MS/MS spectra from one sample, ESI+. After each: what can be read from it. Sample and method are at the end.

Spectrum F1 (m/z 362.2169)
>50%	97.0648 [C6H9O+]; 99.0441 [C5H7O2+]; 113.0599 [C6H9O2+]
15-50%	91.0542 [C7H7+]; 101.0598 [C5H9O2+]; 111.0810 [C7H11O+]; 115.0755 [C6H11O2+]; 119.0857 [C9H11+]; 120.0892; 123.0806 [C8H11O+]; 131.0709 [C6H11O3+]; 137.0960 [C9H13O+]; 157.0856 [C8H13O3+]
4-15%	94.9997; 122.8980; 129.1110; 140.0457; 175.1057; 218.9520; 258.0181; 289.2663; 305.8907
Assignment: Tentative composition C17H32NO7+. Confidence 0.59. Elutes at 625 s.

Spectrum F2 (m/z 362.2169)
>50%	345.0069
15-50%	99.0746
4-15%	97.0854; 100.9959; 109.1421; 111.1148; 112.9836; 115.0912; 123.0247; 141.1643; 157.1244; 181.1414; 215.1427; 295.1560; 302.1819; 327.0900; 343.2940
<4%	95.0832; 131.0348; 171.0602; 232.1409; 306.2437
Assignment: Ion formula C17H32NO7+; adduct and structure open. A better scan would help confirm this. Much of the strong signal is not assigned to this ion. Elutes at 625 s.

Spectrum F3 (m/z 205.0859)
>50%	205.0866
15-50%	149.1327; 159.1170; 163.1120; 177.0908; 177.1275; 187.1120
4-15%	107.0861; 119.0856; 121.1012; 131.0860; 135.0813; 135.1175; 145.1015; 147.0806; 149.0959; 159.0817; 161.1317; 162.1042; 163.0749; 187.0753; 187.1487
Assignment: Tentative composition C12H13O3+. A better scan would help confirm this. Elutes at 625 s.

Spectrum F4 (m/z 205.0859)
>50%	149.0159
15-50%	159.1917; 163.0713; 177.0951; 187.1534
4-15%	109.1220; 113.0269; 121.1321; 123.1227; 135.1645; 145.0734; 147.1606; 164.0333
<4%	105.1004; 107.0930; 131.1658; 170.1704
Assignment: Tentative composition C12H13O3+. A better scan would help confirm this. Much of the strong signal is not assigned to this ion. Elutes at 626 s.

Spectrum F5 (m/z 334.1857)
>50%	97.0645 [C6H9O+]; 99.0440 [C5H7O2+]; 115.0756 [C6H11O2+]; 119.0858 [C9H11+]; 169.0864 [C9H13O3+]
15-50%	101.0598 [C5H9O2+]; 109.0654 [C7H9O+]; 113.0595 [C6H9O2+]; 120.0889; 123.0806 [C8H11O+]; 128.0661; 131.0708 [C6H11O3+]; 137.0965 [C9H13O+]; 201.7683; 241.2735; 309.3108; 316.1916
Assignment: Likely formula C15H24O7 ([M+NH4]+, ion C15H28NO7+). A better scan would help confirm this. Confidence 0.72. Elutes at 627 s.

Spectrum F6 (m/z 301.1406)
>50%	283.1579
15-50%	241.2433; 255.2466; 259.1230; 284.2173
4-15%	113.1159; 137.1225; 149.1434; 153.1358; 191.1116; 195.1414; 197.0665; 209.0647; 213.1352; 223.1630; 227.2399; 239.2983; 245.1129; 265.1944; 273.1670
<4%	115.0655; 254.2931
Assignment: Tentative composition C16H22NaO4+. A better scan would help confirm this. Much of the strong signal is not assigned to this ion. Elutes at 628 s.

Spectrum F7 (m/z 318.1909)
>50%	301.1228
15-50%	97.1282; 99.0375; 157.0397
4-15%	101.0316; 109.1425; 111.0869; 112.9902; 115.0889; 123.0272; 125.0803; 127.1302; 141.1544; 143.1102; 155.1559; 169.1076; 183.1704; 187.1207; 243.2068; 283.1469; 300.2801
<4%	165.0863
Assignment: Ion formula C15H28NO6+; adduct and structure open. A better scan would help confirm this. Much of the strong signal is not assigned to this ion. Elutes at 629 s.

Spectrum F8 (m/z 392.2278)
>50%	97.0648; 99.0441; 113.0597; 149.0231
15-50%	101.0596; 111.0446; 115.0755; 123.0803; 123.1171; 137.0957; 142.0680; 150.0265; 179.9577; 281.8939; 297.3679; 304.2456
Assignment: Tentative formulas, best first: C19H38NO3S2+, score 0.12. Small ions: 123.1171 C9H15+, 115.0755 C6H11O2+, 113.0597 C6H9O2+, 111.0446 C6H7O2+, 101.0596 C5H9O2+, 99.0441 C5H7O2+, 97.0648 C6H9O+. Elutes at 631 s.

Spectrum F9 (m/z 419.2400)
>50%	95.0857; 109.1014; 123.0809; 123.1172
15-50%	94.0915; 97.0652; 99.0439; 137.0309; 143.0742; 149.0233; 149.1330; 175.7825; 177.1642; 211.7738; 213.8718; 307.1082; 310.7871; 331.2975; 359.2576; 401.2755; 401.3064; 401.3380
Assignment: Tentative composition C22H36NaO6+. Elutes at 632 s.

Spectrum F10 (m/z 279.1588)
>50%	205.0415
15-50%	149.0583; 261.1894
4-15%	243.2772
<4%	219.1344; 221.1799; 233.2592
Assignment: Ion formula C16H23O4+; adduct and structure open. A better scan would help confirm this. Much of the strong signal is not assigned to this ion. Elutes at 637 s.

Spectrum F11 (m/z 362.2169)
>50%	97.0647 [C6H9O+]; 99.0440 [C5H7O2+]
15-50%	91.0544 [C7H7+]; 95.0850 [C7H11+]; 101.0595 [C5H9O2+]; 109.0648 [C7H9O+]; 109.1007 [C8H13+]; 111.0806 [C7H11O+]; 113.0598 [C6H9O2+]; 115.0753 [C6H11O2+]; 119.0855 [C9H11+]; 120.0883; 121.1016 [C9H13+]; 123.0805 [C8H11O+]; 131.0705 [C6H11O3+]; 137.0965 [C9H13O+]; 141.0914 [C8H13O2+]; 157.0867 [C8H13O3+]; 269.3034; 306.1273
4-15%	233.1190; 330.1280
Assignment: Likely formula C17H28O7 ([M+NH4]+, ion C17H32NO7+). Confidence 0.77. Elutes at 638 s.

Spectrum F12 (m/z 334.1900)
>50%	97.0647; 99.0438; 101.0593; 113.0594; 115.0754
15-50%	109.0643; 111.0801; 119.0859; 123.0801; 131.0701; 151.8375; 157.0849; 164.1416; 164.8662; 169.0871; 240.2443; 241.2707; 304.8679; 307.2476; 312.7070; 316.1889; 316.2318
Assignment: Small ions: 119.0859 C9H11+, 115.0754 C6H11O2+, 97.0647 C6H9O+. Elutes at 640 s.

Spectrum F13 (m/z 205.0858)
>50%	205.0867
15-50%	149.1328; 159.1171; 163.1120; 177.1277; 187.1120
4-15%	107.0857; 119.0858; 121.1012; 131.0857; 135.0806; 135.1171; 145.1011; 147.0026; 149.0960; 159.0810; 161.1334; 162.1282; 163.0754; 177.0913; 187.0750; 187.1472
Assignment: Tentative composition C12H13O3+. A better scan would help confirm this. Elutes at 641 s.

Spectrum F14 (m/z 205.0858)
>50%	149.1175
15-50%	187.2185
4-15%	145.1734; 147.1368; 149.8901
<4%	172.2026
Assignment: Tentative composition C12H13O3+. A better scan would help confirm this. Much of the strong signal is not assigned to this ion. Elutes at 642 s.

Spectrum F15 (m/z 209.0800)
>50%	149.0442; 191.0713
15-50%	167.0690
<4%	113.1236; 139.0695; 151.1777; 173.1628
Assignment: Tentative composition C11H13O4+. Elutes at 647 s.

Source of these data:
Sample origin: Homo sapiens
Acquired on: LTQ Orbitrap Velos
Study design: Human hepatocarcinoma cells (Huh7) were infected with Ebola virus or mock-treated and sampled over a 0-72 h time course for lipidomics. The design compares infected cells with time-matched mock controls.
Material: hepatocarcinoma cell line cells
Method: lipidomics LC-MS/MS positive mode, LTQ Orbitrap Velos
Extract: chloroform/methanol lipid phase (MPLEx)
Treatment: mock infection (no virus)
Time: 48 h
Project: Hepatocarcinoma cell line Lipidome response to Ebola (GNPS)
